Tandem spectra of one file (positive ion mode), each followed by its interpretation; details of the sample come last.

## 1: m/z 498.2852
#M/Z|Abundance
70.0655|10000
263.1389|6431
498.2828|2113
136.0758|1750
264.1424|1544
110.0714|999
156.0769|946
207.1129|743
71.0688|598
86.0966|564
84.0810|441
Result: By mass alone: 86.0966 C5H12N+, 70.0655 C4H8N+. No formula scored well. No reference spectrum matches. Eluted at 2.5 min.

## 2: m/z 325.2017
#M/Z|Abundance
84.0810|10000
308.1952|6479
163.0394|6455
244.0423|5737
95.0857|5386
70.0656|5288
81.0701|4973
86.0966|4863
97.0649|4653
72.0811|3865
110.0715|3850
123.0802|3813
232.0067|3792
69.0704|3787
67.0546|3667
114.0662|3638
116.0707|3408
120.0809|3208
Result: By mass alone: 120.0809 C8H10N+, 116.0707 C5H10NO2+, 95.0857 C7H11+, 86.0966 C5H12N+, 84.0810 C5H10N+, 81.0701 C6H9+, 72.0811 C4H10N+, 70.0656 C4H8N+, 69.0704 C5H9+, 67.0546 C5H7+. No formula scored well. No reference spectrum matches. Eluted at 2.5 min.

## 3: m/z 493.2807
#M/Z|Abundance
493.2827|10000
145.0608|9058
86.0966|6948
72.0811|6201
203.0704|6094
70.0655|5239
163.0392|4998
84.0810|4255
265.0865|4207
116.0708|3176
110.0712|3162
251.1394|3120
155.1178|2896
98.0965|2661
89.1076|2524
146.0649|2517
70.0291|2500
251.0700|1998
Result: Ion formula probably C28H37N4O4+. The call may need more than this one scan. Estimated probability 0.72. Eluted at 2.5 min.
Candidates for C28H36N4O4 [M+H]+, with the chance of each: O=C1C2c3cc(ccc3OC2c2ccc(O)cc2)C2CC(O)=NCCCN1CCCCNCCCN2, p=0.26 | O=C1CC2NCCCNCCCCN(CCCN1)C(=O)C=Cc1ccc(O)c(c1)Oc1ccc2cc1, p=0.06 | O=C1CC2NCCCNCCCCN(CCCN1)C(=O)C1c3c(cccc32)OC1c1ccc(O)cc1, p=0.04 | none of these, p=0.64
Assigned peaks: 493.2827: C28H37N4O4+ (precursor) | 265.0865: C17H13O3+ | 251.1394: C13H19N2O3+ | 251.0700: C16H11O3+ | 203.0704: C12H11O3+ | 163.0392: C9H7O3+ | 155.1178: C8H15N2O+ | 145.0608: C5H9N2O3+ | 116.0708: C5H10NO2+ | 110.0712: C5H8N3+ | 98.0965: C6H12N+ | 89.1076: C4H13N2+ | 86.0966: C5H12N+ | 84.0810: C5H10N+ | 72.0811: C4H10N+ | 70.0655: C4H8N+ | 70.0291: C3H4NO+

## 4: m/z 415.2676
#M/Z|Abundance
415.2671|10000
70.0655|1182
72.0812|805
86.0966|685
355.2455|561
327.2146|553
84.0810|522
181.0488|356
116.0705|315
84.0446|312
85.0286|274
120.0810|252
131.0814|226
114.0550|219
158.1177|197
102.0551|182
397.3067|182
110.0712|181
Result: Losses from the precursor: C2H4O2 to 355.2455. By mass alone: 131.0814 C5H11N2O2+, 120.0810 C8H10N+, 116.0705 C5H10NO2+, 114.0550 C5H8NO2+, 102.0551 C4H8NO2+, 86.0966 C5H12N+, 85.0286 C4H5O2+, 84.0810 C5H10N+, 84.0446 C4H6NO+, 72.0812 C4H10N+, 70.0655 C4H8N+. No formula scored well. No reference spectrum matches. Eluted at 2.4 min.

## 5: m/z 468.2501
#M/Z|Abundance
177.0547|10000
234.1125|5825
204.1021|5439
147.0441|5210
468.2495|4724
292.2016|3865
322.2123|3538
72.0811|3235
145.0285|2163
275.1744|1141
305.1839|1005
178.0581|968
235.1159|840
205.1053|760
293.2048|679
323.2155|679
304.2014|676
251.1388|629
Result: [M+H]+ of C26H33N3O5; a weak lead is COc1cc(C=CC(=O)NCCCCNCCCNC(=O)C=Cc2ccc(O)cc2)ccc1O or something close to it. Estimated probability 0.52. Eluted at 2.5 min.
Candidates for C26H33N3O5 [M+H]+, with the chance of each: COc1cc(C=CC(=O)NCCCCNCCCNC(=O)C=Cc2ccc(O)cc2)ccc1O, p=0.04 | COc1cc(C=CC(=O)NCCCN(CCCCN)C(=O)C=Cc2ccc(O)cc2)ccc1O, p=0.04 | COc1cc(C=CC(=O)NCCCNCCCCNC(=O)C=Cc2ccc(O)cc2)ccc1O, p=0.03 | COc1cc(C=CC(=O)N(CCCCN)CCCNC(=O)C=Cc2ccc(O)cc2)ccc1O, p=0.03 | none of these, p=0.86
Assigned peaks: 468.2495: C26H34N3O5+ (precursor) | 322.2123: C17H28N3O3+ | 304.2014: C17H26N3O2+ | 292.2016: C16H26N3O2+ | 275.1744: C16H23N2O2+ | 251.1388: C13H19N2O3+ | 234.1125: C13H16NO3+ | 204.1021: C12H14NO2+ | 177.0547: C10H9O3+ | 147.0441: C9H7O2+ | 145.0285: C9H5O2+ | 72.0811: C4H10N+

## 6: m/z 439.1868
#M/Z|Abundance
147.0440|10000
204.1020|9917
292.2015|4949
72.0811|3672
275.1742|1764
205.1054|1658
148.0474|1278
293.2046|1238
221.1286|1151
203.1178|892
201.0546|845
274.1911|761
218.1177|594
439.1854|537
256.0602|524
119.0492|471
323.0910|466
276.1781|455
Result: C24H27N2O6+; most likely C24H26N2O6 as [M+H]+. No structure assigned. This scan alone may not settle the call. Estimated probability 0.78. Eluted at 2.5 min.
Assigned peaks: 439.1854: C24H27N2O6+ (precursor) | 323.0910: C19H15O5+ | 275.1742: C16H23N2O2+ | 256.0602: C14H10NO4+ | 221.1286: C12H17N2O2+ | 218.1177: C13H16NO2+ | 204.1020: C12H14NO2+ | 203.1178: C12H15N2O+ | 201.0546: C12H9O3+ | 147.0440: C9H7O2+ | 119.0492: C8H7O+ | 72.0811: C4H10N+

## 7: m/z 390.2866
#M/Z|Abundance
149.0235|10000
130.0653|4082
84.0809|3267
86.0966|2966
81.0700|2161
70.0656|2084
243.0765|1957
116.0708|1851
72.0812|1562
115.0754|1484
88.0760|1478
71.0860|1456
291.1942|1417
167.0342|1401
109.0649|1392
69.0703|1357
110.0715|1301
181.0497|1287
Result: Ion formula probably C20H40NO6+. This scan alone may not settle the call. Estimated probability 0.73. Eluted at 2.5 min.
Assigned peaks: 291.1942: C18H27O3+ (loss of C2H13NO3) | 181.0497: C9H9O4+ | 167.0342: C8H7O4+ | 149.0235: C8H5O3+ | 115.0754: C6H11O2+ | 109.0649: C7H9O+ | 81.0700: C6H9+ | 71.0860: C5H11+ | 69.0703: C5H9+

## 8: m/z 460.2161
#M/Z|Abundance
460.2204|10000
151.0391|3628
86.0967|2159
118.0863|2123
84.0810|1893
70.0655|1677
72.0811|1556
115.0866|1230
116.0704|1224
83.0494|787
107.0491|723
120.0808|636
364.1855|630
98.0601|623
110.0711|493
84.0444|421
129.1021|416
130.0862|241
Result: Ion formula probably C21H34NO10+. This scan alone may not settle the call. Estimated probability 0.66. Eluted at 2.5 min.
Assigned peaks: 460.2204: C21H34NO10+ (precursor) | 151.0391: C8H7O3+ | 107.0491: C7H7O+ | 83.0494: C5H7O+

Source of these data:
Source: Mus musculus
Acquired on: Q Exactive
Preparation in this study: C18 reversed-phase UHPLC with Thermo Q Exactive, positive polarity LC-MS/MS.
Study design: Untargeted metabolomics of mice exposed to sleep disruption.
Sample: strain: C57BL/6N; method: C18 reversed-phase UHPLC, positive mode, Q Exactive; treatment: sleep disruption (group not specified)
Dataset: ONR MouseStudy
